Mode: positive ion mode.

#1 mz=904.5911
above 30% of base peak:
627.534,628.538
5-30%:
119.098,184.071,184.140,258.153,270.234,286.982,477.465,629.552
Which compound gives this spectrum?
Tentative composition C47H87NO13P+. It comes off at 8.2 min.

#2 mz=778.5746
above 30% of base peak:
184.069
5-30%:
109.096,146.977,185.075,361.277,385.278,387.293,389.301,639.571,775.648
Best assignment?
Tentative composition C45H81NO7P+. It comes off at 8.7 min.

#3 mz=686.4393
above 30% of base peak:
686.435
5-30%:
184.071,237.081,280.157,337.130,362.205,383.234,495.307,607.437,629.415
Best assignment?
Tentatively the lipid PS O-30:4 (C36H64NO9P, [M+H]+). It comes off at 8.8 min.

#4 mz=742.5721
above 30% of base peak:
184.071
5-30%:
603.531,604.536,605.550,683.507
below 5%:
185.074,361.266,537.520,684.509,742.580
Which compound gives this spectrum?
Ion formula C42H81NO7P+; adduct and structure open. It comes off at 8.5 min.

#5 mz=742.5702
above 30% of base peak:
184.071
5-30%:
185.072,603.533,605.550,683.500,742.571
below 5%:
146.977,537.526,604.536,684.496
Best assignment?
Tentative composition C42H81NO7P+. It comes off at 8.9 min.

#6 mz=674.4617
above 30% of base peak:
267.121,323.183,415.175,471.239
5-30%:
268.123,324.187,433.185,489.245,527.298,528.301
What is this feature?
[M+NH4]+ of C39H60O8, probably CC(C)(C)c1cc(CCC(=O)OCC(CO)(CO)COC(=O)CCc2cc(C(C)(C)C)c(O)c(C(C)(C)C)c2)cc(C(C)(C)C)c1O. It comes off at 8.5 min.
Ranked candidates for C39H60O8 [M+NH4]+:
  78% CC(C)(C)c1cc(CCC(=O)OCC(CO)(CO)COC(=O)CCc2cc(C(C)(C)C)c(O)c(C(C)(C)C)c2)cc(C(C)(C)C)c1O
  22% none of these

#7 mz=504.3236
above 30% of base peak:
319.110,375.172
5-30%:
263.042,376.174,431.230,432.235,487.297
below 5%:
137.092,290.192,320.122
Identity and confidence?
Tentative composition C29H47NO4P+. Another ion of the same compound would help confirm this. It comes off at 8.2 min.

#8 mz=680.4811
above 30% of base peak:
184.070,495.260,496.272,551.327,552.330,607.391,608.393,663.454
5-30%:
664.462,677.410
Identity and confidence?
[M+NH4]+ of C42H63O4P, probably Tris(2,4-di-tert-butylphenyl)phosphate, CC(C)(C)c1ccc(OP(=O)(Oc2ccc(C(C)(C)C)cc2C(C)(C)C)Oc2ccc(C(C)(C)C)cc2C(C)(C)C)c(C(C)(C)C)c1. Class: Organic phosphoric acids and derivatives. This scan alone may not settle the call. It comes off at 8.6 min.
Ranked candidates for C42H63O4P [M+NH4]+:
  74% Tris(2,4-di-tert-butylphenyl)phosphate, CC(C)(C)c1ccc(OP(=O)(Oc2ccc(C(C)(C)C)cc2C(C)(C)C)Oc2ccc(C(C)(C)C)cc2C(C)(C)C)c(C(C)(C)C)c1
  26% none of these

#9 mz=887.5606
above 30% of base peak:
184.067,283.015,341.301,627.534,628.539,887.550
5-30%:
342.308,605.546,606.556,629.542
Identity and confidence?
Likely formula C45H85O13P ([M+Na]+, ion C45H85NaO13P+). It comes off at 8.9 min.

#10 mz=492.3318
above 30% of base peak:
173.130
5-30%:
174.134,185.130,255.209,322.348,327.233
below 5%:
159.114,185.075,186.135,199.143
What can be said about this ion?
Ion formula C28H46NO6+; adduct and structure open. This scan alone may not settle the call. Much of the strong signal is not assigned to this ion. It comes off at 8.3 min.

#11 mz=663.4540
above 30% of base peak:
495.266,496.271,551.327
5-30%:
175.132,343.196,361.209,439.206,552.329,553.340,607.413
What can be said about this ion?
[M+H]+ of C42H63O4P, probably Tris(2,4-di-tert-butylphenyl)phosphate, CC(C)(C)c1ccc(OP(=O)(Oc2ccc(C(C)(C)C)cc2C(C)(C)C)Oc2ccc(C(C)(C)C)cc2C(C)(C)C)c(C(C)(C)C)c1. It comes off at 8.9 min.
Ranked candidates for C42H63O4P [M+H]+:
  76% Tris(2,4-di-tert-butylphenyl)phosphate, CC(C)(C)c1ccc(OP(=O)(Oc2ccc(C(C)(C)C)cc2C(C)(C)C)Oc2ccc(C(C)(C)C)cc2C(C)(C)C)c(C(C)(C)C)c1
  24% none of these

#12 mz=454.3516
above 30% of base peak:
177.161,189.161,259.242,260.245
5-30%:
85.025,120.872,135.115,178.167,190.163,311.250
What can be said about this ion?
Tentative composition C26H48NO5+. Much of the strong signal is not assigned to this ion. It comes off at 8.6 min.

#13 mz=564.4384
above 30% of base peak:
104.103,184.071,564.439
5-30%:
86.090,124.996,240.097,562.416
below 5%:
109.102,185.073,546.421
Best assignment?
Ion formula C30H63NO6P+; adduct and structure open. This scan alone may not settle the call. Much of the strong signal is not assigned to this ion. It comes off at 8.4 min.

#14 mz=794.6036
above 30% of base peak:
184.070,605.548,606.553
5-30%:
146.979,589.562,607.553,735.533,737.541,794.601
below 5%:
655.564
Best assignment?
Tentative composition C44H86NNaO7P+. It comes off at 8.9 min.

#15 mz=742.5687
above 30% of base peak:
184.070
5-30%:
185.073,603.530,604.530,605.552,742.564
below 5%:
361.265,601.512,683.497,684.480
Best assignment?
Ion formula C42H81NO7P+; adduct and structure open. It comes off at 8.9 min.

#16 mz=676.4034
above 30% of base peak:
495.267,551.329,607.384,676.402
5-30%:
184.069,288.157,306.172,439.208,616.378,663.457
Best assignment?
Precursor loses C2H4O2 to 616.378. It comes off at 8.8 min.

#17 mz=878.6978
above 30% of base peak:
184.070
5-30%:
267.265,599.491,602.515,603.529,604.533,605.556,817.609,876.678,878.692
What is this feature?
Tentative composition C52H97NO7P+. It comes off at 8.3 min.

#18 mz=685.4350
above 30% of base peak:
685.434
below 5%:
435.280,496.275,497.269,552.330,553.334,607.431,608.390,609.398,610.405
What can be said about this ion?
[M+Na]+ of C42H63O4P, probably Tris(2,4-di-tert-butylphenyl)phosphate, CC(C)(C)c1ccc(OP(=O)(Oc2ccc(C(C)(C)C)cc2C(C)(C)C)Oc2ccc(C(C)(C)C)cc2C(C)(C)C)c(C(C)(C)C)c1. Another ion of the same compound would help confirm this. It comes off at 8.9 min.

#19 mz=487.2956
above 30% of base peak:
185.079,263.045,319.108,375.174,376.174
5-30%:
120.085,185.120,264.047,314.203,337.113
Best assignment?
Tentative composition C29H44O4P+. It comes off at 8.2 min.
Ranked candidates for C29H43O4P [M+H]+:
  14% CC(C)(C)c1cc2c(c(C(C)(C)C)c1)OP(=O)(O)Oc1c(cc(C(C)(C)C)cc1C(C)(C)C)C2
  86% none of these

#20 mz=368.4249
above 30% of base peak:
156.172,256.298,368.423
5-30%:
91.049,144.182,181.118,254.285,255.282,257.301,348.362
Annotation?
Tentative composition C25H54N+. This scan alone may not settle the call. It comes off at 8.8 min.

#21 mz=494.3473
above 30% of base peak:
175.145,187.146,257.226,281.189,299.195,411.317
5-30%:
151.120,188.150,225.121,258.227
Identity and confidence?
Tentative composition C28H48NO6+. This scan alone may not settle the call. Much of the strong signal is not assigned to this ion. It comes off at 8.9 min.

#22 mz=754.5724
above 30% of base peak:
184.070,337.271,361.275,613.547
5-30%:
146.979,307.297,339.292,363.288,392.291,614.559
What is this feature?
Tentative composition C43H81NO7P+. It comes off at 8.6 min.

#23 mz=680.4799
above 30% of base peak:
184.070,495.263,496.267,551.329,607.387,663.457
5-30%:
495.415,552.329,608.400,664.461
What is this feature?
Likely Tris(2,4-di-tert-butylphenyl)phosphate, CC(C)(C)c1ccc(OP(=O)(Oc2ccc(C(C)(C)C)cc2C(C)(C)C)Oc2ccc(C(C)(C)C)cc2C(C)(C)C)c(C(C)(C)C)c1 or a close isomer (C42H63O4P, [M+NH4]+). It comes off at 8.5 min.
Ranked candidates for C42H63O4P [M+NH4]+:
  38% Tris(2,4-di-tert-butylphenyl)phosphate, CC(C)(C)c1ccc(OP(=O)(Oc2ccc(C(C)(C)C)cc2C(C)(C)C)Oc2ccc(C(C)(C)C)cc2C(C)(C)C)c(C(C)(C)C)c1
  62% none of these

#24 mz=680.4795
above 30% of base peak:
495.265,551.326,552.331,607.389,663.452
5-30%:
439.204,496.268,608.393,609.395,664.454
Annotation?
Likely Tris(2,4-di-tert-butylphenyl)phosphate, CC(C)(C)c1ccc(OP(=O)(Oc2ccc(C(C)(C)C)cc2C(C)(C)C)Oc2ccc(C(C)(C)C)cc2C(C)(C)C)c(C(C)(C)C)c1 or a close isomer (C42H63O4P, [M+NH4]+). It comes off at 8.9 min.
Ranked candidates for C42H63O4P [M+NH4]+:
  37% Tris(2,4-di-tert-butylphenyl)phosphate, CC(C)(C)c1ccc(OP(=O)(Oc2ccc(C(C)(C)C)cc2C(C)(C)C)Oc2ccc(C(C)(C)C)cc2C(C)(C)C)c(C(C)(C)C)c1
  63% none of these

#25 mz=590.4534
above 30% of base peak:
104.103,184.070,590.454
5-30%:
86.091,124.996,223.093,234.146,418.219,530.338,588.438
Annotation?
Tentative composition C32H65NO6P+. Much of the strong signal is not assigned to this ion. It comes off at 8.6 min.

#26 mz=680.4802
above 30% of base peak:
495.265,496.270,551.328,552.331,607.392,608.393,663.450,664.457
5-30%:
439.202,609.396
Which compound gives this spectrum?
Likely Tris(2,4-di-tert-butylphenyl)phosphate, CC(C)(C)c1ccc(OP(=O)(Oc2ccc(C(C)(C)C)cc2C(C)(C)C)Oc2ccc(C(C)(C)C)cc2C(C)(C)C)c(C(C)(C)C)c1 or a close isomer (C42H63O4P, [M+NH4]+). Class: Organic phosphoric acids and derivatives. It comes off at 8.9 min.
Ranked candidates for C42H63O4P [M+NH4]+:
  37% Tris(2,4-di-tert-butylphenyl)phosphate, CC(C)(C)c1ccc(OP(=O)(Oc2ccc(C(C)(C)C)cc2C(C)(C)C)Oc2ccc(C(C)(C)C)cc2C(C)(C)C)c(C(C)(C)C)c1
  63% none of these

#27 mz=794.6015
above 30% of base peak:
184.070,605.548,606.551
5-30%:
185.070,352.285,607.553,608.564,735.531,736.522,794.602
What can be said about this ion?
Tentative composition C44H86NNaO7P+. It comes off at 8.5 min.

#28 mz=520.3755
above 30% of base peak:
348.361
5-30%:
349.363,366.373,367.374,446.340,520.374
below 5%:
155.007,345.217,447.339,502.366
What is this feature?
Probably LPE O-22:2, C27H54NO6P, as [M+H]+. It comes off at 8.4 min.

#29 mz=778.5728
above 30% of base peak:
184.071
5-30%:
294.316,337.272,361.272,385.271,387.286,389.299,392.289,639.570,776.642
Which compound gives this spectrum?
Ion formula C45H81NO7P+; adduct and structure open. It comes off at 8.8 min.

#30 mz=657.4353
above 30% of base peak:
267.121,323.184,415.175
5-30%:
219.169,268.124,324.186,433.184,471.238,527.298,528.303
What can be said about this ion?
[M+H]+ of C39H60O8; best candidate, uncertain: CC(C)(C)c1cc(CCC(=O)OCC(CO)(CO)COC(=O)CCc2cc(C(C)(C)C)c(O)c(C(C)(C)C)c2)cc(C(C)(C)C)c1O. It comes off at 8.5 min.
Ranked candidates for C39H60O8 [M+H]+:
  63% CC(C)(C)c1cc(CCC(=O)OCC(CO)(CO)COC(=O)CCc2cc(C(C)(C)C)c(O)c(C(C)(C)C)c2)cc(C(C)(C)C)c1O
  7% CC(C)(C)c1cc(CCC(=O)OCC(C)(COC(=O)CCc2cc(C(C)(C)C)c(O)c(C(C)(C)C)c2)C(O)O)cc(C(C)(C)C)c1O
  30% none of these

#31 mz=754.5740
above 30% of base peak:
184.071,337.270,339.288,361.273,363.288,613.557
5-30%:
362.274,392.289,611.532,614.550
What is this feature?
Tentative composition C43H81NO7P+. Class: Glycerophospholipids. It comes off at 8.7 min.

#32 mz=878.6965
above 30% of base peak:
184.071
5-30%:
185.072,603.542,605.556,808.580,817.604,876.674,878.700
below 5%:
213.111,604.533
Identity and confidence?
Probably PC O-44:5, C52H96NO7P, as [M+H]+. It comes off at 8.8 min.

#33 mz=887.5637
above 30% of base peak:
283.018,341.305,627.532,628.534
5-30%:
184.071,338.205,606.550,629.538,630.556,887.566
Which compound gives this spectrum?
Probably PI 38:4, C47H83O13P, as [M+H]+. This scan alone may not settle the call. It comes off at 8.3 min.

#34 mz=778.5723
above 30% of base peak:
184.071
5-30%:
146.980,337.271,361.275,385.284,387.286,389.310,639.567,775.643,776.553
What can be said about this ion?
Tentative composition C45H81NO7P+. Class: Glycerophospholipids. It comes off at 8.7 min.

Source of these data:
Sample origin: Homo sapiens
MS platform: maXis
This injection: extract: ethyl acetate and methanol; material: sputum; method: Bruker maXis Impact II, C18 reversed-phase LC-MS/MS; clinical group: cystic fibrosis
Project: Longitudinal CF Sputum Samples
Tags: Cystic Fibrosis
